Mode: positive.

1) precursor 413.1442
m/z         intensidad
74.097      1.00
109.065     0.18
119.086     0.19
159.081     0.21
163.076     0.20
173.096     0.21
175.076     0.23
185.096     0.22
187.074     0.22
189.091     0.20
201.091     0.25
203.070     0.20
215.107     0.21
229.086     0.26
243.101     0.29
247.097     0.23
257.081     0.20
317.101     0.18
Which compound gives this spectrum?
Ion formula probably C19H25O10+. Eluted at 4.5 min.
Fragment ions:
- 109.065 C7H9O+
- 119.086 C9H11+
- 159.081 C11H11O+
- 163.076 C10H11O2+
- 173.096 C12H13O+
- 175.076 C11H11O2+
- 185.096 C13H13O+
- 189.091 C12H13O2+
- 201.091 C13H13O2+
- 203.070 C12H11O3+
- 215.107 C14H15O2+
- 229.086 C14H13O3+
- 247.097 C14H15O4+

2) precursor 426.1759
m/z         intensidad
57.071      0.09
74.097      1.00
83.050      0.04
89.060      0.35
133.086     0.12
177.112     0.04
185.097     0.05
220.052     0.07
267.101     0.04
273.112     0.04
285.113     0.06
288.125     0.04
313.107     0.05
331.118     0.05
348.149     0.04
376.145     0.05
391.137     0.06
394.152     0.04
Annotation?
Ion formula probably C20H28NO9+. Eluted at 4.6 min.
Fragment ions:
- 57.071 C4H9+
- 74.097 C4H12N+
- 83.050 C5H7O+
- 89.060 C4H9O2+
- 133.086 C6H13O3+
- 177.112 C8H17O4+
- 185.097 C13H13O+
- 285.113 C17H17O4+
- 313.107 C18H17O5+
- 331.118 C18H19O6+

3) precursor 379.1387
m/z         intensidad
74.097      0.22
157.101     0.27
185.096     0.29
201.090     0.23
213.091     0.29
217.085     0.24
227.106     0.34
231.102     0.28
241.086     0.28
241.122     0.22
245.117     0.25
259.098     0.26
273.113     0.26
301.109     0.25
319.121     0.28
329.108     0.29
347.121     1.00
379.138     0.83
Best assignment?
Ion formula C19H23O8+; adduct and structure open. Eluted at 4.5 min.
Fragment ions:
- 157.101 C12H13+
- 185.096 C13H13O+
- 213.091 C14H13O2+
- 227.106 C15H15O2+
- 231.102 C14H15O3+
- 241.086 C15H13O3+
- 245.117 C15H17O3+
- 273.113 C16H17O4+
- 379.138 precursor

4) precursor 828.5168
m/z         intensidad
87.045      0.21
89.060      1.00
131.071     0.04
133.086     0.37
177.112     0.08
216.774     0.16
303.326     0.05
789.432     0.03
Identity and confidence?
Tentatively OCCOCCOCCOCCOCCOCCOCCOCCOCCOCCOCCOCCOCCOCCOCCOCCOCCOCCO (C36H74O19, [M+NH4]+). Class: Organooxygen compounds. Eluted at 4.6 min.
Fragment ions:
- 87.045 C4H7O2+
- 89.060 C4H9O2+
- 131.071 C6H11O3+
- 133.086 C6H13O3+
- 177.112 C8H17O4+
Chance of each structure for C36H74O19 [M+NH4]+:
- OCCOCCOCCOCCOCCOCCOCCOCCOCCOCCOCCOCCOCCOCCOCCOCCOCCOCCO: 0.68
- other: 0.32

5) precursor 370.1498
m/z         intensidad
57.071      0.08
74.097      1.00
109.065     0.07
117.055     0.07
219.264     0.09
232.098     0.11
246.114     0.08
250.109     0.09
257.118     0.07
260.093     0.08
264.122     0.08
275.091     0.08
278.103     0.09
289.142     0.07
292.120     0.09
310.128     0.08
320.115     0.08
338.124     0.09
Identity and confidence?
Ion formula probably C17H24NO8+. Eluted at 4.5 min.
Fragment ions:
- 57.071 C4H9+
- 74.097 C4H12N+
- 109.065 C7H9O+
- 117.055 C5H9O3+
- 257.118 C16H17O3+
- 278.103 C14H16NO5+
- 310.128 C15H20NO6+
- 338.124 C16H20NO7+

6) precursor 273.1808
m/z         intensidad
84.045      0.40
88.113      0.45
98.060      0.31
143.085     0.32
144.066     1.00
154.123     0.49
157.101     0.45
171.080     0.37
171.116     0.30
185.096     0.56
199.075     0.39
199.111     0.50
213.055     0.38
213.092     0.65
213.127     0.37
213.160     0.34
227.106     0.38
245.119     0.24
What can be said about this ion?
Ion formula C13H25N2O4+; adduct and structure open. A better scan would help confirm this. Eluted at 4.5 min.

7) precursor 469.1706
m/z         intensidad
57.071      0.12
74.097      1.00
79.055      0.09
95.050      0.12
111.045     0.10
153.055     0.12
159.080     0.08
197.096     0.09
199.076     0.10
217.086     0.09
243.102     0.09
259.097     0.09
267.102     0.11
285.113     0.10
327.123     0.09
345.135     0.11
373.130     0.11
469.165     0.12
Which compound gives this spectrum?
Ion formula probably C22H29O11+. Some main peaks are unassigned, so the spectrum may be mixed. Eluted at 4.6 min.

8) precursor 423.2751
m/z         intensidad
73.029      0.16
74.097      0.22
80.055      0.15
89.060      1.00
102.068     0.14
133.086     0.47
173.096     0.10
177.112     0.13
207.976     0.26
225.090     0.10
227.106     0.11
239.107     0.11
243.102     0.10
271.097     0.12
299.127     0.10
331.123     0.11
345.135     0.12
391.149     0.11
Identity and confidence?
Low-mass fragments fit 133.086 C6H13O3+, 89.060 C4H9O2+, 74.097 C4H12N+, 73.029 C3H5O2+. Eluted at 4.6 min.

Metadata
Source given for the study: environmental samples
Instrument: Q Exactive HF
Preparation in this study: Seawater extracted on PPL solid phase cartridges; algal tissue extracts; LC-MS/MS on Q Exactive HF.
Sample: water position: Mid_water; setting: kelp forest site 1; material: seawater dissolved organic matter; extract: PPL solid phase extraction
Study: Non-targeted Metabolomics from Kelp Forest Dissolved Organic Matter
